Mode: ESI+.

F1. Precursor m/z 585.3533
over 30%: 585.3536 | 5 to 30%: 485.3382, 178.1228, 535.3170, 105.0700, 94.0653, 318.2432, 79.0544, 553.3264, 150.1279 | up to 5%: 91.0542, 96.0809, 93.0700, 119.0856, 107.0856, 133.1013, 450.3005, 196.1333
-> Likely formula C33H48N2O7 ([M+H]+, ion C33H49N2O7+). (p = 0.85). Retention time: 424 s.
Fragment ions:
  79.0544 C6H7+
  91.0542 C7H7+
  93.0700 C7H9+
  94.0653 C6H8N+
  96.0809 C6H10N+
  105.0700 C8H9+
  107.0856 C8H11+
  119.0856 C9H11+
  133.1013 C10H13+
  150.1279 C10H16N+
  178.1228 C11H16NO+
  196.1333 C11H18NO2+
  318.2432 C20H32NO2+
  450.3005 C29H40NO3+
  485.3382 C29H45N2O4+
  535.3170 C32H43N2O5+ (CH6O2 lost)
  553.3264 C32H45N2O6+ (CH4O lost)
  585.3536 precursor

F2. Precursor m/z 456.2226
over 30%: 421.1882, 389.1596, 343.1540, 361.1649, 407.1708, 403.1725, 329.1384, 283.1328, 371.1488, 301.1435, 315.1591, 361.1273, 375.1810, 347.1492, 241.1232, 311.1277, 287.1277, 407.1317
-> Likely formula C22H30O9 ([M+NH4]+, ion C22H34NO9+). (p = 0.96). Retention time: 424 s.
Fragment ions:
  241.1232 C16H17O2+
  311.1277 C19H19O4+
  315.1591 C19H23O4+
  329.1384 C19H21O5+
  343.1540 C20H23O5+
  347.1492 C19H23O6+
  361.1273 C19H21O7+ (C3H13NO2 lost)
  361.1649 C20H25O6+ (C2H9NO3 lost)
  371.1488 C21H23O6+ (CH11NO3 lost)
  375.1810 C21H27O6+ (CH7NO3 lost)
  389.1596 C21H25O7+ (CH9NO2 lost)
  407.1708 C21H27O8+ (CH7NO lost)

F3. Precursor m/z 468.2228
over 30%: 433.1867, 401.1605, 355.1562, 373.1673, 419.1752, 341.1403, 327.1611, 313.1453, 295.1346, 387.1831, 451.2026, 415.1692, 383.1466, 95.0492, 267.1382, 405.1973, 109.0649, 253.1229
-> The ion is C23H34NO9+. A better scan would help confirm this. Retention time: 425 s.

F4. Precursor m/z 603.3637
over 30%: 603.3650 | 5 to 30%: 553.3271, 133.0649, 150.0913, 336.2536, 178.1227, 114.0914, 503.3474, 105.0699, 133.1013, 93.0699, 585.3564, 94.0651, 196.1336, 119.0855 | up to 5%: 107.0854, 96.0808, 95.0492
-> Tentative composition C33H51N2O8+. (p = 0.85). Retention time: 425 s.
Fragment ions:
  93.0699 C7H9+
  94.0651 C6H8N+
  95.0492 C6H7O+
  96.0808 C6H10N+
  105.0699 C8H9+
  107.0854 C8H11+
  114.0914 C6H12NO+
  119.0855 C9H11+
  133.0649 C9H9O+
  133.1013 C10H13+
  150.0913 C9H12NO+
  178.1227 C11H16NO+
  196.1336 C11H18NO2+
  336.2536 C20H34NO3+
  503.3474 C29H47N2O5+
  553.3271 C32H45N2O6+ (CH6O2 lost)
  603.3650 precursor

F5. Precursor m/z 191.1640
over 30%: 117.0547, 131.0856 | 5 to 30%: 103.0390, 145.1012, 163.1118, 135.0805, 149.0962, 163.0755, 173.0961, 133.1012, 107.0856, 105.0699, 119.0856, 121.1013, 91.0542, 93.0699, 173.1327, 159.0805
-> Tentative composition C10H23O3+. Much of the strong signal is not assigned to this ion. Retention time: 427 s.

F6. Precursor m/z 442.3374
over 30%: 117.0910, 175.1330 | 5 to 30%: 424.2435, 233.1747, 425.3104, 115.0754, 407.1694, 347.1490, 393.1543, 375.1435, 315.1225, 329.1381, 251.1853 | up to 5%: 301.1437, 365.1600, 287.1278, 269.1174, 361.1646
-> Tentatively PPG (7), CC(O)COC(C)COC(C)COC(C)COC(C)COC(C)COC(C)CO or a related isomer (C21H44O8, [M+NH4]+). A better scan would help confirm this. (p = 0.53). Retention time: 428 s.
Fragment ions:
  115.0754 C6H11O2+
  117.0910 C6H13O2+
  175.1330 C9H19O3+
  233.1747 C12H25O4+
  251.1853 C12H27O5+
  425.3104 C21H45O8+ (NH3 lost)
Possible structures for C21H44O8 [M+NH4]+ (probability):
  0.07 PPG (7), CC(O)COC(C)COC(C)COC(C)COC(C)COC(C)COC(C)CO
  0.03 OCCCOCCCOCCCOCCCOCCCOCCCOCCCO
  0.90 other

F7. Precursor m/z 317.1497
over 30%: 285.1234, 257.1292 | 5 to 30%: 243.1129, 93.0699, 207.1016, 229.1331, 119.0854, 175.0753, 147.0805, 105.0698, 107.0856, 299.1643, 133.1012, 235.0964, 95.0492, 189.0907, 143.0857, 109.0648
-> Likely formula C17H20N2O4 ([M+H]+, ion C17H21N2O4+). (p = 0.78). Retention time: 428 s.
Fragment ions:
  93.0699 C7H9+
  95.0492 C6H7O+
  105.0698 C8H9+
  107.0856 C8H11+
  109.0648 C7H9O+
  119.0854 C9H11+
  133.1012 C10H13+
  143.0857 C11H11+
  147.0805 C10H11O+
  175.0753 C11H11O2+
  189.0907 C12H13O2+
  207.1016 C12H15O3+
  229.1331 C14H17N2O+ (C3H4O3 lost)
  235.0964 C13H15O4+ (C4H6N2 lost)
  243.1129 C14H15N2O2+ (C3H6O2 lost)
  257.1292 C15H17N2O2+ (C2H4O2 lost)
  285.1234 C16H17N2O3+ (CH4O lost)

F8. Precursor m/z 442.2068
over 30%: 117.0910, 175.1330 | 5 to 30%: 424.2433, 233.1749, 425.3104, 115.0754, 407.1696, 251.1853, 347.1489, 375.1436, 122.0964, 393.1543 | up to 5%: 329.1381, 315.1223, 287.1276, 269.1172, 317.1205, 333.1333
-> Likely formula C21H28O9 ([M+NH4]+, ion C21H32NO9+). (p = 0.87). Retention time: 429 s.
Fragment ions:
  115.0754 C6H11O2+
  117.0910 C6H13O2+
  175.1330 C9H19O3+
  233.1749 C12H25O4+
  251.1853 C12H27O5+
  315.1223 C18H19O5+
  329.1381 C19H21O5+
  347.1489 C19H23O6+ (C2H9NO3 lost)
  375.1436 C20H23O7+ (CH9NO2 lost)
  393.1543 C20H25O8+ (CH7NO lost)
  407.1696 C21H27O8+ (H2O + NH3 lost)

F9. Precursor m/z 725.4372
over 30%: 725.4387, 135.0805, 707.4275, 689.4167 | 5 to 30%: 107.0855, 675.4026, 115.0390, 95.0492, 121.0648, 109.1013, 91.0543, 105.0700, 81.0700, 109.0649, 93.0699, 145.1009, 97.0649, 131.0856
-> Mass differences fit H2O to 707.4275, 2 H2O to 689.4167. Formula candidates: C41H61N2O9+, score 0.68. The first would be C41H60N2O9 as [M+H]+. If C41H61N2O9+: assigned ions: 707.4275 C41H59N2O8+, 689.4167 C41H57N2O7+, 675.4026 C40H55N2O7+, 145.1009 C11H13+, 135.0805 C9H11O+, 131.0856 C10H11+, 121.0648 C8H9O+, 115.0390 C5H7O3+, 109.1013 C8H13+, 109.0649 C7H9O+, 107.0855 C8H11+, 105.0700 C8H9+, 97.0649 C6H9O+, 95.0492 C6H7O+, 93.0699 C7H9+, 91.0543 C7H7+, 81.0700 C6H9+. Retention time: 429 s.

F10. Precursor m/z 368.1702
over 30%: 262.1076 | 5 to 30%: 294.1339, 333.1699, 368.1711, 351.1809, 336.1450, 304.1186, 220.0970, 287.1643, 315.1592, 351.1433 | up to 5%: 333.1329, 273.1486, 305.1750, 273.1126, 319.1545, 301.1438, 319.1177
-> Tentative composition C18H26NO7+. (p = 0.62). Retention time: 429 s.
Fragment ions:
  220.0970 C12H14NO3+
  262.1076 C14H16NO4+
  273.1486 C17H21O3+ (CH5NO4 lost)
  294.1339 C15H20NO5+ (C3H6O2 lost)
  304.1186 C16H18NO5+ (C2H8O2 lost)
  333.1329 C18H21O6+ (H2O + NH3 lost)
  336.1450 C17H22NO6+ (CH4O lost)
  351.1433 C18H23O7+ (NH3 lost)
  368.1711 precursor

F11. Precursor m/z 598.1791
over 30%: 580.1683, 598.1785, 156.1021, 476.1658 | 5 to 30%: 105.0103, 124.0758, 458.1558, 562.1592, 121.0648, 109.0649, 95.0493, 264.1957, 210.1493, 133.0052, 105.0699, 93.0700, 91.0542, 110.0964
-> Mass differences fit H2O to 580.1683, 2 H2O to 562.1592. Small ions: 156.1021 C8H14NO2+, 124.0758 C7H10NO+, 121.0648 C8H9O+, 110.0964 C7H12N+, 109.0649 C7H9O+, 105.0699 C8H9+, 95.0493 C6H7O+, 93.0700 C7H9+, 91.0542 C7H7+. Formula candidates: C30H29N3NaO9+, score 0.48. Retention time: 434 s.

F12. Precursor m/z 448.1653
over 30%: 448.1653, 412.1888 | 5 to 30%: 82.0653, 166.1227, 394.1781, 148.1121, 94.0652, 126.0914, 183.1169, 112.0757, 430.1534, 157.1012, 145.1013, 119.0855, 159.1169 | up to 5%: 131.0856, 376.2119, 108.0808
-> Mass differences fit HCl to 412.1888. Small ions: 166.1227 C10H16NO+, 159.1169 C12H15+, 157.1012 C12H13+, 148.1121 C10H14N+, 145.1013 C11H13+, 131.0856 C10H11+, 126.0914 C7H12NO+, 119.0855 C9H11+, 112.0757 C6H10NO+, 94.0652 C6H8N+, 82.0653 C5H8N+. Retention time: 435 s.

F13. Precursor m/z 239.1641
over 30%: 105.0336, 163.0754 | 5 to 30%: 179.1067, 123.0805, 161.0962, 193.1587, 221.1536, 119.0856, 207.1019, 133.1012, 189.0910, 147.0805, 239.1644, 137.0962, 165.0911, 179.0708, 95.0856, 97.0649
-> Likely formula C14H22O3 ([M+H]+, ion C14H23O3+). (p = 0.80). Retention time: 438 s.
Fragment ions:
  95.0856 C7H11+
  97.0649 C6H9O+
  105.0336 C7H5O+
  119.0856 C9H11+
  123.0805 C8H11O+
  133.1012 C10H13+
  137.0962 C9H13O+
  161.0962 C11H13O+ (C3H10O2 lost)
  165.0911 C10H13O2+ (C4H10O lost)
  179.1067 C11H15O2+ (C3H8O lost)
  193.1587 C13H21O+ (CH2O2 lost)
  221.1536 C14H21O2+ (H2O lost)
  239.1644 precursor

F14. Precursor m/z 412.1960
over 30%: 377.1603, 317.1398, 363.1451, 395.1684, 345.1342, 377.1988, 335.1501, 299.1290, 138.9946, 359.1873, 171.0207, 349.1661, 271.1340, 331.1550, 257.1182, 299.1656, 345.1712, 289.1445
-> Likely formula C20H26O8 ([M+NH4]+, ion C20H30NO8+). Retention time: 438 s.

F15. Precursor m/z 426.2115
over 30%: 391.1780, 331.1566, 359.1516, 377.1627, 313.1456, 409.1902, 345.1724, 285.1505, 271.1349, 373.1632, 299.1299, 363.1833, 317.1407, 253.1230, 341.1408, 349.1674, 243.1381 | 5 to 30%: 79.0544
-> The ion is C21H32NO8+. A better scan would help confirm this. Retention time: 439 s.

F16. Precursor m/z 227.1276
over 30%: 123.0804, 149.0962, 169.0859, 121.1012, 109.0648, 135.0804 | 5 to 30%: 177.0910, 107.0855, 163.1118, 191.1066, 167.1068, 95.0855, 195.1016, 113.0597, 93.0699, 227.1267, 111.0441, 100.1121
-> Likely formula C12H18O4 ([M+H]+, ion C12H19O4+). (p = 0.85). Retention time: 440 s.
Fragment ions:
  93.0699 C7H9+
  95.0855 C7H11+
  107.0855 C8H11+
  109.0648 C7H9O+
  111.0441 C6H7O2+
  113.0597 C6H9O2+
  121.1012 C9H13+
  123.0804 C8H11O+
  135.0804 C9H11O+ (C3H8O3 lost)
  149.0962 C10H13O+ (C2H6O3 lost)
  163.1118 C11H15O+ (CH2O2 + H2O lost)
  167.1068 C10H15O2+ (C2H4O2 lost)
  169.0859 C9H13O3+ (C3H6O lost)
  177.0910 C11H13O2+ (CH6O2 lost)
  191.1066 C12H15O2+ (2 H2O lost)
  195.1016 C11H15O3+ (CH4O lost)
  227.1267 precursor

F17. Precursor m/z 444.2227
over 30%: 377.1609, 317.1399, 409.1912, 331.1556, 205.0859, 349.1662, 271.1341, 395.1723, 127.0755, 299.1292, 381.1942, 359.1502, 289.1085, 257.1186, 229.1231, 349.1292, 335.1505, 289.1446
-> Likely formula C21H30O9 ([M+NH4]+, ion C21H34NO9+). Retention time: 442 s.

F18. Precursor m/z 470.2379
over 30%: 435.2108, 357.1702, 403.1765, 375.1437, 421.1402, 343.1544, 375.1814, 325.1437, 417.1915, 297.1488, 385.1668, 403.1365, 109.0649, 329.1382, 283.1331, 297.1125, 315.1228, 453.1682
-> The ion is C23H36NO9+. (p = 0.99). Retention time: 442 s.
Fragment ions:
  109.0649 C7H9O+
  325.1437 C20H21O4+
  343.1544 C20H23O5+
  357.1702 C21H25O5+
  375.1437 C20H23O7+ (C3H13NO2 lost)
  375.1814 C21H27O6+ (C2H9NO3 lost)
  403.1765 C22H27O7+ (CH9NO2 lost)
  417.1915 C23H29O7+ (2 H2O + NH3 lost)

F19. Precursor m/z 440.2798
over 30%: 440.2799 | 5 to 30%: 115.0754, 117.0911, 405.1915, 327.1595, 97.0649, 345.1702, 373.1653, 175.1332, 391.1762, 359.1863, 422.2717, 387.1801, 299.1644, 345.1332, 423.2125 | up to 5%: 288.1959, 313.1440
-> Tentative composition C27H38NO4+. (p = 0.64). Retention time: 444 s.
Fragment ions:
  97.0649 C6H9O+
  115.0754 C6H11O2+
  117.0911 C6H13O2+
  175.1332 C9H19O3+
  288.1959 C18H26NO2+
  299.1644 C19H23O3+
  313.1440 C19H21O4+
  327.1595 C20H23O4+
  440.2799 precursor

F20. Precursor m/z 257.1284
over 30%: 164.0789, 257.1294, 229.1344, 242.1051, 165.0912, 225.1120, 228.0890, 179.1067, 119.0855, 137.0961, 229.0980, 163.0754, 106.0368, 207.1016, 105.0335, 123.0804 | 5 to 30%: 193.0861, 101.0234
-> The ion is C15H17N2O2+. A better scan would help confirm this. (p = 0.95). Retention time: 446 s.
Fragment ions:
  105.0335 C7H5O+
  119.0855 C9H11+
  123.0804 C8H11O+
  137.0961 C9H13O+
  163.0754 C10H11O2+ (C5H6N2 lost)
  165.0912 C10H13O2+ (C5H4N2 lost)
  179.1067 C11H15O2+ (C4H2N2 lost)
  228.0890 C13H12N2O2+•
  229.0980 C13H13N2O2+ (C2H4 lost)
  229.1344 C14H17N2O+ (CO lost)
  242.1051 C14H14N2O2+•
  257.1294 precursor

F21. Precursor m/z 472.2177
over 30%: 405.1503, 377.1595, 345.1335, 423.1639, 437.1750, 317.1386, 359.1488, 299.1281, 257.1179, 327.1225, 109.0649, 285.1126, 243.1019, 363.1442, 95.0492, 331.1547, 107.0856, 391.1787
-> The ion is C22H34NO10+. (p = 0.99). Retention time: 448 s.
Fragment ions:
  95.0492 C6H7O+
  107.0856 C8H11+
  109.0649 C7H9O+
  243.1019 C15H15O3+
  257.1179 C16H17O3+
  327.1225 C19H19O5+
  331.1547 C19H23O5+
  345.1335 C19H21O6+
  359.1488 C20H23O6+
  363.1442 C19H23O7+
  377.1595 C20H25O7+ (C2H9NO3 lost)
  423.1639 C21H27O9+ (CH7NO lost)

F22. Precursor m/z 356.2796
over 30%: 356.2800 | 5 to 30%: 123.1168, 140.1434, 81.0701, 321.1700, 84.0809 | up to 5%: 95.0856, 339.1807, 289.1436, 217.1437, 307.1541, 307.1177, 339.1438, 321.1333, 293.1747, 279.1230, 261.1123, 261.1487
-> Likely formula C20H37NO4 ([M+H]+, ion C20H38NO4+). A better scan would help confirm this. (p = 0.92). Retention time: 448 s.
Fragment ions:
  81.0701 C6H9+
  84.0809 C5H10N+
  95.0856 C7H11+
  123.1168 C9H15+
  140.1434 C9H18N+
  217.1437 C11H21O4+
  356.2800 precursor
Possible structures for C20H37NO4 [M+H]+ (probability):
  0.18 COC(=O)CCCCCCCCC(=O)OC1CC(C)(C)NC(C)(C)C1 (in silico)
  0.82 other

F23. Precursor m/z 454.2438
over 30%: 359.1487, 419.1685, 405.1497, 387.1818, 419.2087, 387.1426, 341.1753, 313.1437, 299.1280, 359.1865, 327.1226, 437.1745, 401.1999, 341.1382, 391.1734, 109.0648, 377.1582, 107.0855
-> Likely formula C23H32O8 ([M+NH4]+, ion C23H36NO8+). Retention time: 454 s.

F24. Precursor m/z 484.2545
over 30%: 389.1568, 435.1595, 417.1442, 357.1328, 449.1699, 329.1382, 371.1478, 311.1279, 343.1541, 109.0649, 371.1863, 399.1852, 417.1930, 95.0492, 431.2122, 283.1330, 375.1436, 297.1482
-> Likely formula C24H34O9 ([M+NH4]+, ion C24H38NO9+). Retention time: 456 s.

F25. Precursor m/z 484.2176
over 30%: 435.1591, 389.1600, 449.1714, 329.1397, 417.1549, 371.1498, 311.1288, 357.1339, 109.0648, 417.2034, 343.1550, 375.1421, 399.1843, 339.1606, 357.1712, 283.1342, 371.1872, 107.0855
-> Likely formula C23H30O10 ([M+NH4]+, ion C23H34NO10+). (p = 0.94). Retention time: 456 s.
Fragment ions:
  107.0855 C8H11+
  109.0648 C7H9O+
  343.1550 C20H23O5+
  357.1339 C20H21O6+
  371.1498 C21H23O6+
  389.1600 C21H25O7+ (C2H9NO3 lost)
  417.1549 C22H25O8+ (CH9NO2 lost)

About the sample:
Mass spectrometer: Q Exactive
Study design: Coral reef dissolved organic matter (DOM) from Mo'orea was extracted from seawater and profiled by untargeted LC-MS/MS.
Run type: standard
Method: Q Exactive LC-MS/MS, PPL extract
Dataset: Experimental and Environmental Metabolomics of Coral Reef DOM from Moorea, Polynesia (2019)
